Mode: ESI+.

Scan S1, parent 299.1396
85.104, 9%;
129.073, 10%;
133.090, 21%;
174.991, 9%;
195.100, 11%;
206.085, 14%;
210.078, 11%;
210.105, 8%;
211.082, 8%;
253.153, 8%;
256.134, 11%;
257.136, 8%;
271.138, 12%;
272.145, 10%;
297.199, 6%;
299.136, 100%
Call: Neutral losses: HNCO to 256.134. Best ion formula, uncertain: C17H19N2O3+. A better scan would help confirm this. Observed at 5.8 min.

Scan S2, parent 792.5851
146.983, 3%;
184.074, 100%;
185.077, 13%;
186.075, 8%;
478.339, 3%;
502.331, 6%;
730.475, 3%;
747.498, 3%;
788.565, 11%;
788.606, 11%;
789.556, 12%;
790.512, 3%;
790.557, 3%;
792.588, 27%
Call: Likely formula C46H82NO7P ([M+H]+, ion C46H83NO7P+). Class: Glycerophospholipids. A better scan would help confirm this. Confidence 0.83. Observed at 5.9 min.

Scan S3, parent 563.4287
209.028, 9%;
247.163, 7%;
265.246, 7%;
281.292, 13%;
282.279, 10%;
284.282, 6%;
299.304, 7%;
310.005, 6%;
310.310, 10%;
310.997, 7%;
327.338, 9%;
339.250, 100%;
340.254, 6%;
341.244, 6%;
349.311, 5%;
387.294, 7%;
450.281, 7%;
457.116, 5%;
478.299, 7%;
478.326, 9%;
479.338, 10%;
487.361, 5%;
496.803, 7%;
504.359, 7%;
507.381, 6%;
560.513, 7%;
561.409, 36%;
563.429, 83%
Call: Likely formula C32H60O6 ([M+Na]+, ion C32H60NaO6+). A better scan would help confirm this. Confidence 0.71. Observed at 5.5 min.

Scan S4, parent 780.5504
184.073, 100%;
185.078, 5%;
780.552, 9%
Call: Best ion formula, uncertain: C44H79NO8P+. A better scan would help confirm this. Confidence 0.69. Observed at 5.6 min.

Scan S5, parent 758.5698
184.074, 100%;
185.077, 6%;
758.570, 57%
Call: Tentatively the lipid PC 34:2 (C42H80NO8P, [M+H]+). Confidence 0.54. Observed at 5.6 min.

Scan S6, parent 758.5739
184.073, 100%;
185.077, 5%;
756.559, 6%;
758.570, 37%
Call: Tentatively the lipid PC 34:2 (C42H80NO8P, [M+H]+). Confidence 0.54. Observed at 5.5 min.

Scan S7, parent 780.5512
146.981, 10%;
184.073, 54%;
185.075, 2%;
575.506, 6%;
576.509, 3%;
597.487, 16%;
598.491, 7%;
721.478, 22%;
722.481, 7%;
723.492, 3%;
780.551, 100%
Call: Neutral losses: C3H9N to 721.478. Best ion formula, uncertain: C42H80NNaO8P+. Class: Glycerophospholipids. Confidence 0.62. Observed at 5.8 min.

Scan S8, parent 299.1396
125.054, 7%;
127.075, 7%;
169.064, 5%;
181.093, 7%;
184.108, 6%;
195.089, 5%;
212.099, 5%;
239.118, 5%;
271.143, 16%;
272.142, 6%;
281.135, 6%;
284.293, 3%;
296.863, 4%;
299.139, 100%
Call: Neutral losses: CO to 271.143, C2H4O2 to 239.118. Best ion formula, uncertain: C17H19N2O3+. A better scan would help confirm this. Observed at 5.8 min.

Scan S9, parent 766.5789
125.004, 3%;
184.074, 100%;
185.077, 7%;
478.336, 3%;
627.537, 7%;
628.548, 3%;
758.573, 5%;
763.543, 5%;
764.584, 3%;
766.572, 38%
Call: Best ion formula, uncertain: C44H81NO7P+. Class: Glycerophospholipids. Confidence 0.80. Observed at 5.7 min.

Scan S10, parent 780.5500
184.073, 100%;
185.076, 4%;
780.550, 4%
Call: Likely the lipid PC 36:5 (C44H78NO8P, [M+H]+). A better scan would help confirm this. Confidence 0.71. Observed at 5.6 min.

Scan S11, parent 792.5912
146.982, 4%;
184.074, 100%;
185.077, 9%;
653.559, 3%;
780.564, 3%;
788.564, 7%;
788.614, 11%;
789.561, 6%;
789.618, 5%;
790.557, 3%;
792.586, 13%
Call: Likely formula C46H82NO7P ([M+H]+, ion C46H83NO7P+). Confidence 0.84. Observed at 5.8 min.

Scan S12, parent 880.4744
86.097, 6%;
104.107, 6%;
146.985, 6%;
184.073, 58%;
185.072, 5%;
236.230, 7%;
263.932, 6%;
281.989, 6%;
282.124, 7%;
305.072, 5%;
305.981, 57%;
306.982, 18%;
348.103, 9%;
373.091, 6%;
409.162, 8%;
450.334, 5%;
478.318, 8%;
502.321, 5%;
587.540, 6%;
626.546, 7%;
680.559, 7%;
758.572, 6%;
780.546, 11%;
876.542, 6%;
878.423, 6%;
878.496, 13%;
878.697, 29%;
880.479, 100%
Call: Small ions: 104.107 C5H14NO+, 86.097 C5H12N+. No formula scored well. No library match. Observed at 5.7 min.

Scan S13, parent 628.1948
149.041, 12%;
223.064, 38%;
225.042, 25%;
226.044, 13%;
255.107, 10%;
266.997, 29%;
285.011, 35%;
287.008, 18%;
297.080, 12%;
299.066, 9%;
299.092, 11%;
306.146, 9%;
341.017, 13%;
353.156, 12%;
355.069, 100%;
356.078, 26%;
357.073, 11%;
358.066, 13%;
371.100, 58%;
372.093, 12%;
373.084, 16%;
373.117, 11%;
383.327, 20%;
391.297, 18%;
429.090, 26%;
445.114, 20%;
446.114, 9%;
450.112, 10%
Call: Likely siloxane background ion. A better scan would help confirm this. Confidence 0.93. Observed at 5.7 min.

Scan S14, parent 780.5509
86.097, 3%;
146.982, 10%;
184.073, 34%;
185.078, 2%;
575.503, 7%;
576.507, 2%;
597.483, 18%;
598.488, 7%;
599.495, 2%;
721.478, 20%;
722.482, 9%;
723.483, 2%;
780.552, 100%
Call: Neutral losses: C3H9N to 721.478. Best ion formula, uncertain: C42H80NNaO8P+. Class: Glycerophospholipids. Confidence 0.62. Observed at 5.8 min.

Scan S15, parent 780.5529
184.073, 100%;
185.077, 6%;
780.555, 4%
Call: Likely the lipid PC 36:5 (C44H78NO8P, [M+H]+). A better scan would help confirm this. Confidence 0.74. Observed at 5.6 min.

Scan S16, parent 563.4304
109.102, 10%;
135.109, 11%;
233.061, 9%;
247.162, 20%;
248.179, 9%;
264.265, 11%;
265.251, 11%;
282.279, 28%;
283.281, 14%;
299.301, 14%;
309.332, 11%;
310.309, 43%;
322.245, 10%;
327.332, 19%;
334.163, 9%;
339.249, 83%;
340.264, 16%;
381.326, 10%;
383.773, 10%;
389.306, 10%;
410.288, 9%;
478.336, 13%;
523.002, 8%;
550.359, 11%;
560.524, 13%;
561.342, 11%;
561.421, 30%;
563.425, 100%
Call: Best ion formula, uncertain: C32H60NaO6+. A better scan would help confirm this. Observed at 5.5 min.

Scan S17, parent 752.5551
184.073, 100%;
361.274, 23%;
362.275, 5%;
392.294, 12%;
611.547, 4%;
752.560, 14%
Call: Ion formula C43H79NO7P+; adduct and structure open. A better scan would help confirm this. Confidence 0.91. Observed at 5.7 min.

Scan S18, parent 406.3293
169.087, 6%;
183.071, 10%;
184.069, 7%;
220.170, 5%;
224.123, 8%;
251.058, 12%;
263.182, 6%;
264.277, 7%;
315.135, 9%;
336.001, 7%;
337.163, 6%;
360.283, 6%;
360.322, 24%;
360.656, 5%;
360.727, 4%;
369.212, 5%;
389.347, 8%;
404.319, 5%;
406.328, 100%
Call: Neutral losses: CH2O2 to 360.322. Best ion formula, uncertain: C25H44NO3+. A better scan would help confirm this. Observed at 5.5 min.

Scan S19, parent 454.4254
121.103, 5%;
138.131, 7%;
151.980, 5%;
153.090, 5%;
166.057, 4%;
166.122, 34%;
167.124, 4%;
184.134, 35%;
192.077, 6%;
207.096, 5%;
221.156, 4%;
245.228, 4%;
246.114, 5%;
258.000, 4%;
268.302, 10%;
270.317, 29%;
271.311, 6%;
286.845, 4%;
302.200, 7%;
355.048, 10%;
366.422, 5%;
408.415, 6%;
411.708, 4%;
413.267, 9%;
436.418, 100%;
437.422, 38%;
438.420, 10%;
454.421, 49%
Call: Ion formula C28H56NO3+; adduct and structure open. Class: Fatty Acyls. Confidence 1.00. Observed at 5.9 min.

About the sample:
Sample origin: Homo sapiens
Acquired on: maXis
Study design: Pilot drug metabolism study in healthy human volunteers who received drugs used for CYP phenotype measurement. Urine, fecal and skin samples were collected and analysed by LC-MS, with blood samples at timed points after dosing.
Title: DrugMetabolism
